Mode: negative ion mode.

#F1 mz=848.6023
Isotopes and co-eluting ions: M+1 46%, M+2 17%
**main peaks** 89.0251 [C3H5O3-]
**other peaks** 91.9748,281.2488 [C18H33O2-],507.5523 [C35H71O-],445.4240 [C27H57O4-],339.2872,236.2740,520.3238,510.0181
Call: Tentative composition C45H87NO11P-. Another ion of the same compound would help confirm this. RT = 10.6 min CE 27.5.

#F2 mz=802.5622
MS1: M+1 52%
**main peaks** 279.2330 [C18H31O2-],255.2330 [C16H31O2-]
**other peaks** 91.9727,91.9790,279.2622,742.5328,480.3158,280.2368,705.1458,612.4308 [C30H63NO9P-],527.4709 [C32H63O5-],236.7540,63.9006
Call: Tentatively the lipid PC 34:2 (C42H80NO8P, [M+HCOO]-). RT = 10.7 min CE 27.5.

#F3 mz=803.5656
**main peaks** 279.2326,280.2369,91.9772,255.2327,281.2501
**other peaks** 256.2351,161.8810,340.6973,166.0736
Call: Tentatively the lipid PC 34:2 (C42H80NO8P, [M+HCOO]-). What was isolated is the M+1 isotope of that ion. RT = 10.7 min CE 27.5.

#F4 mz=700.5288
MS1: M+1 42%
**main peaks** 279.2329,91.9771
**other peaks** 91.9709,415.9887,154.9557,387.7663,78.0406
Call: Tentative composition C39H75NO7P-. This scan alone may not settle the call. Much of the strong signal is not assigned to this ion. RT = 11.0 min CE 27.5.

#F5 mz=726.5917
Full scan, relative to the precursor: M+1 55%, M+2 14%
**main peaks** 279.2328 [C18H31O2-],91.9779,91.9721
**other peaks** 670.2706,544.7645,564.5353 [C36H70NO3-],539.7266,478.0045,536.4140 [C28H58NO8-],114.8562,119.0367 [C4H7O4-]
Call: Tentative composition C42H80NO8-. RT = 11.0 min CE 27.5.

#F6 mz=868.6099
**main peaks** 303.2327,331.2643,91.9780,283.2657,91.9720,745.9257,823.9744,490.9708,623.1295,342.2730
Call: Ion formula C48H87NO10P-; adduct and structure open. This scan alone may not settle the call. Much of the strong signal is not assigned to this ion. RT = 11.2 min CE 27.5.

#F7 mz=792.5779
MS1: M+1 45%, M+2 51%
**main peaks** 255.2331 [C16H31O2-],269.2478 [C17H33O2-],91.9755,241.2186 [C15H29O2-]
**other peaks** 283.2649 [C18H35O2-],168.0443 [C4H11NO4P-],547.2468,345.2224,70.0847
Call: Tentatively the lipid PC 33:0 (C41H82NO8P, [M+HCOO]-). This scan alone may not settle the call. RT = 11.6 min CE 27.5.

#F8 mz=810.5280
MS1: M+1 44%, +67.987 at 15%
**main peaks** 279.2332 [C18H31O2-],283.2647 [C18H35O2-]
**other peaks** 91.9747,742.5513,480.3098 [C23H47NO7P-],140.0128,196.0379,290.0417,371.2240,62.0375
Call: Tentative composition C44H77NO10P-. This scan alone may not settle the call. RT = 11.7 min CE 27.5.

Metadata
Sample origin: Mus musculus
Instrument: Thermo Q Exactive Orbitrap
Sample metadata: treatment: vehicle; medium: high-fat diet; material: blood plasma; chromatography: Reversed phase; Thermo Acclaim C30 (150 x 2.1mm,3um); diet: HFD; sample source: Plasma
Title: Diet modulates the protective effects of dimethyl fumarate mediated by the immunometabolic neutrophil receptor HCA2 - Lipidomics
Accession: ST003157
